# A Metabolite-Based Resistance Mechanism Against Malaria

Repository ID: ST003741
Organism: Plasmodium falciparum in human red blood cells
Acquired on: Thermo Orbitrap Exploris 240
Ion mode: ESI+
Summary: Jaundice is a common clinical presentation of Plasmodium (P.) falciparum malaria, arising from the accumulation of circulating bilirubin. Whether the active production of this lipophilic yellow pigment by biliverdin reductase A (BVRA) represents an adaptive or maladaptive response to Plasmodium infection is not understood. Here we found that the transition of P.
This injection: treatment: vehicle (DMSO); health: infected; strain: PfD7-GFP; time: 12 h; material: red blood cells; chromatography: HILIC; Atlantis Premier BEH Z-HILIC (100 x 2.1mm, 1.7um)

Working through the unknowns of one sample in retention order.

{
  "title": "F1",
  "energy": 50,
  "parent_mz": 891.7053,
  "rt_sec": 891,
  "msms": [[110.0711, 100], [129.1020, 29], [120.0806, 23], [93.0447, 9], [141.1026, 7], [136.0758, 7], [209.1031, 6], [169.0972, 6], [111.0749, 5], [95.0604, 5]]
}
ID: By mass alone: 169.0972 C8H13N2O2+, 141.1026 C7H13N2O+, 136.0758 C8H10NO+, 129.1020 C6H13N2O+, 120.0806 C8H10N+, 110.0711 C5H8N3+, 95.0604 C5H7N2+, 93.0447 C5H5N2+. Commonly read as 120.0806 (phenylalanine immonium), 110.0711 (histidine immonium), though other structures fit. The spectrum may be mixed.

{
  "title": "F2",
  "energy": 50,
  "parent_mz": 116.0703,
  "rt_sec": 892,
  "msms": [[70.0651, 100, "C4H8N+"], [116.0706, 26, "C5H10NO2+ (precursor)"], [72.0808, 14, "C4H10N+"], [91.0582, 5]]
}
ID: Likely formula C5H9NO2 ([M+H]+, ion C5H10NO2+). Confidence 0.84.
Candidates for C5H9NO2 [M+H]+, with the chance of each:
- Proline, O=C(O)C1CCCN1 (36%)
- none of these (64%)

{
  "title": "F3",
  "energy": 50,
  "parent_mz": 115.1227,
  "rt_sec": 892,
  "msms": [[72.0807, 100, "C4H10N+"], [70.0651, 38, "C4H8N+"], [55.0542, 28, "C4H7+"], [87.0919, 12, "C4H11N2+"], [115.1233, 9, "C6H15N2+ (precursor)"], [91.9996, 6], [79.0690, 6], [86.9989, 6]]
}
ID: Likely formula C6H14N2 ([M+H]+, ion C6H15N2+). Confidence 0.73.
Candidates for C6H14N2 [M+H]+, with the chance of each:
- 2,4,5-trimethylimidazolidine, CC1NC(C)C(C)N1 (5%)
- 2-methyl-1,3-diazepane, CC1NCCCCN1 (4%)
- N'-ethenylbutane-1,4-diamine, C=CNCCCCN (4%)
- 2-(aziridin-1-yl)-2-methylpropan-1-amine, CC(C)(CN)N1CC1 (3%)
- none of these (84%)

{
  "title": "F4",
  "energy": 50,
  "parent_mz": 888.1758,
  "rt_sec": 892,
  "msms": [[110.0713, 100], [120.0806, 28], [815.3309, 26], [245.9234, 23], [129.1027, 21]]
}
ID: By mass alone: 120.0806 C8H10N+, 110.0713 C5H8N3+. Commonly read as 120.0806 (phenylalanine immonium), 110.0713 (histidine immonium), though other structures fit. The spectrum may be mixed.

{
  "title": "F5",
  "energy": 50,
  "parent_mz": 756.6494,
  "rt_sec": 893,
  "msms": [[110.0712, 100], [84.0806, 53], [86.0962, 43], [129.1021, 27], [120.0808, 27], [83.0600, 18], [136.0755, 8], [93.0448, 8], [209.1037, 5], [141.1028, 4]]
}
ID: By mass alone: 136.0755 C8H10NO+, 129.1021 C6H13N2O+, 120.0808 C8H10N+, 110.0712 C5H8N3+, 93.0448 C5H5N2+, 86.0962 C5H12N+, 84.0806 C5H10N+, 83.0600 C4H7N2+. Commonly read as 120.0808 (phenylalanine immonium), 110.0712 (histidine immonium), 86.0962 (leucine or isoleucine immonium), though other structures fit. The spectrum may be mixed.

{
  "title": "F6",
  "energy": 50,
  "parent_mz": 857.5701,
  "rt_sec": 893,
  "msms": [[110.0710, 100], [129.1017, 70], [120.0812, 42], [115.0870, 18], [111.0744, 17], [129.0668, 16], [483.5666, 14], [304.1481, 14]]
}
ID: By mass alone: 129.1017 C6H13N2O+, 120.0812 C8H10N+, 110.0710 C5H8N3+. Commonly read as 120.0812 (phenylalanine immonium), 110.0710 (histidine immonium), though other structures fit. The spectrum may be mixed.

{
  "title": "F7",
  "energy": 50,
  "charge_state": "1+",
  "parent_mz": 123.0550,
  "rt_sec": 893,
  "msms": [[123.0552, 100, "C6H7N2O+ (precursor)"], [80.0493, 23, "C5H6N+"], [96.0443, 4, "C5H6NO+"], [76.0940, 3], [78.0337, 2, "C5H4N+"]]
}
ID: Likely Nicotinamide, NC(=O)c1cccnc1 (C6H6N2O, [M+H]+). Class: Pyridines and derivatives. Confidence 0.70.
Candidates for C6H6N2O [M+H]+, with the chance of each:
- Nicotinamide, NC(=O)c1cccnc1 (70%)
- none of these (30%)

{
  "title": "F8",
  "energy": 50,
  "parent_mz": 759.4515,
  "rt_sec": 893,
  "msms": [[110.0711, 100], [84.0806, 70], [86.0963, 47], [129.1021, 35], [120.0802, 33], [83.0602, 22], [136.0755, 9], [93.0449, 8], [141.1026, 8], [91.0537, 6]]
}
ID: By mass alone: 141.1026 C7H13N2O+, 136.0755 C8H10NO+, 129.1021 C6H13N2O+, 120.0802 C8H10N+, 110.0711 C5H8N3+, 93.0449 C5H5N2+, 91.0537 C7H7+, 86.0963 C5H12N+, 84.0806 C5H10N+, 83.0602 C4H7N2+. Commonly read as 120.0802 (phenylalanine immonium), 110.0711 (histidine immonium), 86.0963 (leucine or isoleucine immonium), though other structures fit. The spectrum may be mixed.
